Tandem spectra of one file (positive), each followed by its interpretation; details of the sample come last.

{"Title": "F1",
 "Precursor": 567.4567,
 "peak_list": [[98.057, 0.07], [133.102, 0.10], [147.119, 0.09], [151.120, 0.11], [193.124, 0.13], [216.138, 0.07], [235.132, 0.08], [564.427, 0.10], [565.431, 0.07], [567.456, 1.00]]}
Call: Ion formula probably C32H64NaO6+. This ion alone may not settle the call. Observed at 9.4 min.

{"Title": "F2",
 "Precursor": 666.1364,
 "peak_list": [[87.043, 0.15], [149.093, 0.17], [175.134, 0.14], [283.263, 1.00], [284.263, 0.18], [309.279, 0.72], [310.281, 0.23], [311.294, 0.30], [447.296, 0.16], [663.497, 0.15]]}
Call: By mass alone: 87.043 C4H7O2+. Formula: undetermined. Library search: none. Observed at 9.6 min.

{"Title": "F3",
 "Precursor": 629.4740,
 "peak_list": [[283.262, 0.05, "C18H35O2+"], [303.159, 0.03], [315.155, 0.04], [317.172, 1.00, "C17H26NaO4+"], [318.176, 0.18], [319.179, 0.04], [345.204, 0.10], [347.221, 0.12], [348.224, 0.04], [629.475, 0.21, "C37H66NaO6+ (precursor)"]]}
Call: Ion formula probably C37H66NaO6+. This ion alone may not settle the call. Observed at 9.4 min.

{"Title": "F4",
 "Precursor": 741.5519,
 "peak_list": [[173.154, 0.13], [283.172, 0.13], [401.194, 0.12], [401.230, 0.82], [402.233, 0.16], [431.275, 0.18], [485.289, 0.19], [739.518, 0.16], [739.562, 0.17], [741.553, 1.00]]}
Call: Formula: undetermined. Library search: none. Observed at 9.3 min.

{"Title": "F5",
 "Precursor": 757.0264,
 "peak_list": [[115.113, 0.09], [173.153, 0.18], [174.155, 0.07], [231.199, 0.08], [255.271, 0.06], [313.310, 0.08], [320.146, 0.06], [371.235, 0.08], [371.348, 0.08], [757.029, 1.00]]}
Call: By mass alone: 115.113 C7H15O+. Formula: undetermined. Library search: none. Observed at 9.3 min.

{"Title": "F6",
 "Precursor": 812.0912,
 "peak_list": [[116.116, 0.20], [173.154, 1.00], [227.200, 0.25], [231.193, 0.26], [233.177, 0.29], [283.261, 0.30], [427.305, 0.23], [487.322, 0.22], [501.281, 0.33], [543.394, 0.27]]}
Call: Formula: undetermined. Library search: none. Observed at 9.6 min.

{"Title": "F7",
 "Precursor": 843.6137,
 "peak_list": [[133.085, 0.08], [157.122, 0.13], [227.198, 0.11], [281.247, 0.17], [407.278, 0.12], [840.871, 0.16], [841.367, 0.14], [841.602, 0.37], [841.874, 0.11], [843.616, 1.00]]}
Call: Formula: undetermined. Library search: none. Observed at 9.4 min.

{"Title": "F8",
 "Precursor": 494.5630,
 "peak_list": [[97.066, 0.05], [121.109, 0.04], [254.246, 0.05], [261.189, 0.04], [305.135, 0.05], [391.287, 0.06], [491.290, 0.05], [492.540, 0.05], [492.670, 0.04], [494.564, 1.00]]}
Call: Ion formula probably C34H72N+. A better scan would help confirm this. Observed at 9.6 min.

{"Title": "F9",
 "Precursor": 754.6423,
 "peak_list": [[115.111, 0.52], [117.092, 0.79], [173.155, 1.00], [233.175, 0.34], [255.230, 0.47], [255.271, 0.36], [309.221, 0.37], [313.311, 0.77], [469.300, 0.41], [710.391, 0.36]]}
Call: By mass alone: 173.155 C10H21O2+, 117.092 C6H13O2+. Formula: undetermined. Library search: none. Observed at 9.4 min.

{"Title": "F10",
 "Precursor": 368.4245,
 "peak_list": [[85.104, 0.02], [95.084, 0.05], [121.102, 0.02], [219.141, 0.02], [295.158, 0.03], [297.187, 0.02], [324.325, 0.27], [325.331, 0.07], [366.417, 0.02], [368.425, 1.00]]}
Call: Ion formula probably C25H54N+. A better scan would help confirm this. Observed at 9.5 min.

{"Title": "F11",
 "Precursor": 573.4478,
 "peak_list": [[195.100, 0.08], [261.148, 1.00, "C16H21O3+"], [262.151, 0.19], [263.226, 0.07], [269.246, 0.08, "C17H33O2+"], [275.162, 0.35], [276.164, 0.08], [289.174, 0.09], [507.402, 0.07, "C31H55O5+"], [573.447, 0.40, "C36H61O5+ (precursor)"]]}
Call: Ion formula probably C36H61O5+. A better scan would help confirm this. Observed at 9.3 min.

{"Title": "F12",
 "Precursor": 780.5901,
 "peak_list": [[153.090, 0.18], [173.154, 1.00, "C10H21O2+"], [175.135, 0.29, "C12H17N+•"], [231.196, 0.37, "C13H27O3+"], [233.173, 0.33, "C12H25O4+"], [309.280, 0.23, "C20H37O2+"], [443.279, 0.21, "C23H42NO5P+•"], [777.569, 0.26], [778.554, 0.17], [780.582, 0.21, "C45H83NO7P+ (precursor)"]]}
Call: A weak lead: PE 40:3, C45H84NO8P, [M+H-H2O]+. Observed at 9.5 min.

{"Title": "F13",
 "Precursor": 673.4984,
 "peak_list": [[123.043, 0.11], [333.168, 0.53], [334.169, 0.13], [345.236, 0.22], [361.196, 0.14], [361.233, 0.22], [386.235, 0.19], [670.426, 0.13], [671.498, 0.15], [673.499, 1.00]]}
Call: Formula: undetermined. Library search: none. Observed at 9.6 min.

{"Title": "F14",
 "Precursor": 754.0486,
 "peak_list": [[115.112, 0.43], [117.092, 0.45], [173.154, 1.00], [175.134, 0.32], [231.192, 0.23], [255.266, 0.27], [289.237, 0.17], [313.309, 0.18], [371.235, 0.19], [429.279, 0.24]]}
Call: By mass alone: 117.092 C6H13O2+, 115.112 C7H15O+. Formula: undetermined. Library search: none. Observed at 9.3 min.

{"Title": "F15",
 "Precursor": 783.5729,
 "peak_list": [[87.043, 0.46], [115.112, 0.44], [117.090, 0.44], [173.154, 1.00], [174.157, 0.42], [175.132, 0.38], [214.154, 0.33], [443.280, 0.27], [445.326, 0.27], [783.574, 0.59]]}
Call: By mass alone: 173.154 C10H21O2+. Formula: undetermined. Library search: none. Observed at 9.5 min.

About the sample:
Sample origin: Homo sapiens
Acquired on: maXis
Method: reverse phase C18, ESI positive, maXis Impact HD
Material: hand skin swab
Clinical group: transplant recipients, chronic illness
Time: clinic visit
Extract: methanol 100%
Side: Left
Treatment: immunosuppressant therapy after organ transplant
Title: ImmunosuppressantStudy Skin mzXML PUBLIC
